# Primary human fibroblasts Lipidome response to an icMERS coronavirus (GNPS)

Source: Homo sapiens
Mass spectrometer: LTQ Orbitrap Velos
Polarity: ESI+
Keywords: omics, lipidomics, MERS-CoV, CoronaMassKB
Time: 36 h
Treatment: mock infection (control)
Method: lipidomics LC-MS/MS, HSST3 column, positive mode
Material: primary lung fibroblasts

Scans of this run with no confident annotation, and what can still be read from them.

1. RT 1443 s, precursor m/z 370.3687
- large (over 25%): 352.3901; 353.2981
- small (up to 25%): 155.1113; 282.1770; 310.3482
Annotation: Best ion formula, uncertain: C23H48NO2+. A better scan would help confirm this. Much of the strong signal is not assigned to this ion.

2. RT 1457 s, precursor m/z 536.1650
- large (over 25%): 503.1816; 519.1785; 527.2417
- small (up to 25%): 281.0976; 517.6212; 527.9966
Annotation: Likely siloxane background ion. A better scan would help confirm this. Estimated probability 0.93.

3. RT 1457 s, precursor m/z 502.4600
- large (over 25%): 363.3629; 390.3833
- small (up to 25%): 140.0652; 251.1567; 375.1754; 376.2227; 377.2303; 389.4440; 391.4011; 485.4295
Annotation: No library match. Ranked ion formulas (unconfirmed): C33H60NO2+ (41% of fragment height).

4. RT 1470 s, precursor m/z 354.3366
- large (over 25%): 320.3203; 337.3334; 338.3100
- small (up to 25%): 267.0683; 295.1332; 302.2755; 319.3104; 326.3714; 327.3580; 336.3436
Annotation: Best ion formula, uncertain: C22H44NO2+. Much of the strong signal is not assigned to this ion.

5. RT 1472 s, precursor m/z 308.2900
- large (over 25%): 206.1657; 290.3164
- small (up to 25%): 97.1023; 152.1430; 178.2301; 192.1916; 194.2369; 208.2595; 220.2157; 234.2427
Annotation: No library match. Formula: undetermined. By mass alone: 97.1023 C7H13+.

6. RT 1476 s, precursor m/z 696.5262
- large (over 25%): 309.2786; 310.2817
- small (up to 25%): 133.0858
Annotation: Ion formula C36H74NO11+; adduct and structure open. Likely class: Fatty Acyls. Estimated probability 0.95.
Peak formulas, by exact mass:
- 133.0858 C6H13O3+
- 309.2786 C20H37O2+

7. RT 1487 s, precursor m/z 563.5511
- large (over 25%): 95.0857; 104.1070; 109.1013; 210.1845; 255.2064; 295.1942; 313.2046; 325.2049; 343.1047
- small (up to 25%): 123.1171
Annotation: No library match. Formula: undetermined. By mass alone: 123.1171 C9H15+, 109.1013 C8H13+, 104.1070 C5H14NO+, 95.0857 C7H11+.

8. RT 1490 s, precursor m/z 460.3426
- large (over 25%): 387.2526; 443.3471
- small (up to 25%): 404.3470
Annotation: Best ion formula, uncertain: C28H46NO4+. Estimated probability 0.51.
Peak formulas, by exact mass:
- 387.2526 C24H35O4+

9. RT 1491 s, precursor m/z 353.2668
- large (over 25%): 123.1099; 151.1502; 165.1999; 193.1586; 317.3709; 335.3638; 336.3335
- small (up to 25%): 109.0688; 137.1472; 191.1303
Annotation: Best ion formula, uncertain: C19H38NaO4+. Another ion of the same compound would help confirm this.

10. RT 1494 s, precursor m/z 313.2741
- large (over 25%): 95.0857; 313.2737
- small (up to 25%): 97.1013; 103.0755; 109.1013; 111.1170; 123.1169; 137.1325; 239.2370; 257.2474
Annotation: Likely the lipid MG 16:0 (C19H38O4, [M+H-H2O]+). Estimated probability 0.73.
Peak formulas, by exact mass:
- 95.0857 C7H11+
- 97.1013 C7H13+
- 103.0755 C5H11O2+
- 109.1013 C8H13+
- 111.1170 C8H15+
- 123.1169 C9H15+
- 137.1325 C10H17+
- 239.2370 C16H31O+
- 257.2474 C16H33O2+
- 313.2737 C19H37O3+ (precursor)

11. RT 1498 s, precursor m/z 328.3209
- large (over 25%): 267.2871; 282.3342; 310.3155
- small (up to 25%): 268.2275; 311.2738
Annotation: Best ion formula, uncertain: C20H42NO2+.

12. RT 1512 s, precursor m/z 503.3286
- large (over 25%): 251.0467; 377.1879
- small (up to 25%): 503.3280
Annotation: Best ion formula, uncertain: C30H48O4P+. Likely class: Organic phosphoric acids and derivatives. Estimated probability 0.62.
Peak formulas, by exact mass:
- 251.0467 C12H12O4P+
- 377.1879 C21H30O4P+
- 503.3280 C30H48O4P+ (precursor)
Structure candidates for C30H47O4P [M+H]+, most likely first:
- bis(4-nonylphenyl) hydrogen phosphate, CCCCCCCCCc1ccc(OP(=O)(O)Oc2ccc(CCCCCCCCC)cc2)cc1, p=0.43
- bis[4-(6-methyloctan-3-yl)phenyl] hydrogen phosphate, CCC(C)CCC(CC)c1ccc(OP(=O)(O)Oc2ccc(C(CC)CCC(C)CC)cc2)cc1, p=0.04
- other, p=0.53

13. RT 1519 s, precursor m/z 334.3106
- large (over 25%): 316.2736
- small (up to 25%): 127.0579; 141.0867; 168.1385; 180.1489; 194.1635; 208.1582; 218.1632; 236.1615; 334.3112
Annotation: Best ion formula, uncertain: C22H40NO+.

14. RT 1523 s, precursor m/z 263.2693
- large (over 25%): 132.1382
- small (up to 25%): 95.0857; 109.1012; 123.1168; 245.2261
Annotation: Best ion formula, uncertain: C14H35N2O2+. Estimated probability 0.74.
Peak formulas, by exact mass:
- 109.1012 C8H13+
- 123.1168 C9H15+
- 132.1382 C7H18NO+

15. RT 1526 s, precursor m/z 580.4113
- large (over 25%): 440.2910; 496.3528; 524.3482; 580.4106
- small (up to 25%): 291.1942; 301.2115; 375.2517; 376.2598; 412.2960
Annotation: Best ion formula, uncertain: C35H54N3O4+. Estimated probability 0.61.
Peak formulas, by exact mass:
- 375.2517 C23H35O4+
- 376.2598 C21H34N3O3+
- 412.2960 C25H38N3O2+
- 440.2910 C26H38N3O3+
- 496.3528 C30H46N3O3+
- 524.3482 C31H46N3O4+
- 580.4106 C35H54N3O4+ (precursor)
